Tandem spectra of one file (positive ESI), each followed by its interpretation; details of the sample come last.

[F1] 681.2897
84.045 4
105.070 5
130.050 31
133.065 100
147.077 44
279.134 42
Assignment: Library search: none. Tentative formulas, best first: C32H45N2O14+, score 0.10. Small ions: 147.077 C5H11N2O3+, 130.050 C5H8NO3+, 105.070 C8H9+. tR 1.5 min.

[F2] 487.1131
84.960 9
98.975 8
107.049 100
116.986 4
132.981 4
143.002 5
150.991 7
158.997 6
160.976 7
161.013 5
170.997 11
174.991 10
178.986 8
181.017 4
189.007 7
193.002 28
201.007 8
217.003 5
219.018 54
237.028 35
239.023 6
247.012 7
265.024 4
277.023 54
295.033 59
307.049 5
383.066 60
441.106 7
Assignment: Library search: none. Tentative formulas, best first: C18H23N4O10S+, score 0.40. Small ions: 107.049 C7H7O+. tR 1.5 min.

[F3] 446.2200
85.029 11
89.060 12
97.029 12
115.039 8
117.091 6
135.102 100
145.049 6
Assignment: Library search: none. Tentative formulas, best first: C24H32NO7+, score 0.19. Small ions: 135.102 C6H15O3+, 97.029 C5H5O2+, 89.060 C4H9O2+. tR 1.4 min.

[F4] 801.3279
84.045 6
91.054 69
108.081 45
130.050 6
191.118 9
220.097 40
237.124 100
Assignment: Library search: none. No formula scored well. Small ions: 108.081 C7H10N+, 91.054 C7H7+, 84.045 C4H6NO+. tR 1.4 min.

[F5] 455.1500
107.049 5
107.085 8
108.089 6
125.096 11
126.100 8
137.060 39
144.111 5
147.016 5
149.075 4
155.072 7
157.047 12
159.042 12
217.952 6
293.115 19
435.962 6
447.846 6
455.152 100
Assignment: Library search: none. No formula scored well. Small ions: 125.096 C8H13O+, 107.085 C8H11+, 107.049 C7H7O+. tR 1.8 min.

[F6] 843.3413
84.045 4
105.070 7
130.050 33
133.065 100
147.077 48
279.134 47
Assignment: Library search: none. No formula scored well. Small ions: 147.077 C5H11N2O3+, 130.050 C5H8NO3+, 105.070 C8H9+. tR 1.4 min.

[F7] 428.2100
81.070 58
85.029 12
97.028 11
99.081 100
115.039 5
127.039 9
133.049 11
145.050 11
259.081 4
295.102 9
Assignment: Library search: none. Tentative formulas, best first: C21H34NO6S+, score 0.38. Small ions: 99.081 C6H11O+, 85.029 C4H5O2+, 81.070 C6H9+. tR 1.7 min.

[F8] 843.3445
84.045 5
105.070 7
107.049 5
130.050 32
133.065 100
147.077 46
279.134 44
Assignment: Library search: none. No formula scored well. Small ions: 147.077 C5H11N2O3+, 130.050 C5H8NO3+, 105.070 C8H9+. tR 1.5 min.

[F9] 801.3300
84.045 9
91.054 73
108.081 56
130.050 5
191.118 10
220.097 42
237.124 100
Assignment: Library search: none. No formula scored well. Small ions: 108.081 C7H10N+, 91.054 C7H7+, 84.045 C4H6NO+. tR 1.4 min.

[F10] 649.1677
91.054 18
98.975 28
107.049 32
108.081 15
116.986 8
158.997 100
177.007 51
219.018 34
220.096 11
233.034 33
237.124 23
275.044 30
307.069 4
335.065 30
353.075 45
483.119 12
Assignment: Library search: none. No formula scored well. Small ions: 108.081 C7H10N+, 107.049 C7H7O+, 91.054 C7H7+. tR 1.3 min.

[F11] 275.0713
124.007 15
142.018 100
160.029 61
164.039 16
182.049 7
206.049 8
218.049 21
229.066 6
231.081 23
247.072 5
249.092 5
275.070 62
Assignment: Probably not a sample metabolite as such: calcium adduct ion, CaC12H15N2O3+. tR 1.3 min.

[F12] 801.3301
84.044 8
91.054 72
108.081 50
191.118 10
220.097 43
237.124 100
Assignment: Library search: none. No formula scored well. Small ions: 108.081 C7H10N+, 91.054 C7H7+, 84.044 C4H6NO+. tR 1.3 min.

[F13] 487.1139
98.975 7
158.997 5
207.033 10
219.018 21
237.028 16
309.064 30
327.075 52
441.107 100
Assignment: Reads as metal adduct ion. tR 1.8 min.

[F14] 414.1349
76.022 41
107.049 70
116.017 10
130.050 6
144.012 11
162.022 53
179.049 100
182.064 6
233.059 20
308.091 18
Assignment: Tentatively S-(4-Hydroxybenzyl)glutathione, NC(CCC(=O)NC(CSCc1ccc(O)cc1)C(=O)NCC(=O)O)C(=O)O or a related isomer (C17H23N3O7S, [M+H]+). Class: Carboxylic acids and derivatives. tR 1.5 min.
Possible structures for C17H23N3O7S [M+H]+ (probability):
- S-(4-Hydroxybenzyl)glutathione, NC(CCC(=O)NC(CSCc1ccc(O)cc1)C(=O)NCC(=O)O)C(=O)O: 17%
- NC(CCC(=O)NC(CSCc1ccccc1O)C(=O)NCC(=O)O)C(=O)O: 3%
- none of these: 80%

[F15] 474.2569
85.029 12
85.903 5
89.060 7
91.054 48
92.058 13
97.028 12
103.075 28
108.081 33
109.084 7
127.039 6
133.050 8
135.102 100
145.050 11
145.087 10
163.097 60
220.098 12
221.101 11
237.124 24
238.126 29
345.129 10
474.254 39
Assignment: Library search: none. No formula scored well. Small ions: 135.102 C6H15O3+, 108.081 C7H10N+, 91.054 C7H7+. tR 1.3 min.

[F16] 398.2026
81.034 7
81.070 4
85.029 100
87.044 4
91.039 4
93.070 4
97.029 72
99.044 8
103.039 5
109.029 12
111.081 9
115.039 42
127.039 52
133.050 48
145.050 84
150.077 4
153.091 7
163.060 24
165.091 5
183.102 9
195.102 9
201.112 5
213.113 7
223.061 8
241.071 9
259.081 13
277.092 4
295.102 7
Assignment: Peaks explained: 145.050 C6H9O4+, 127.039 C6H7O3+, 97.029 C5H5O2+, 85.029 C4H5O2+. Tentatively C=C(C)CCOC1OC(COC2OCC(O)C(O)C2O)C(O)C(O)C1O or a related isomer (C16H28O10, [M+NH4]+). Class: Fatty Acyls. tR 1.7 min.
Possible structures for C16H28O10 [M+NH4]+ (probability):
- C=C(C)CCOC1OC(COC2OCC(O)C(O)C2O)C(O)C(O)C1O: 8%
- C=C(C)CCOC1OC(COC2OC(CO)C(O)C2O)C(O)C(O)C1O: 5%
- CCC=CCOC1OC(COC2OCC(O)C(O)C2O)C(O)C(O)C1O: 5%
- none of these: 82%

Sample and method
Species: Cucumis melo
Mass spectrometer: Q Exactive
Time: 5 days
Material: root, start section
Study: bacterized roots
Accession: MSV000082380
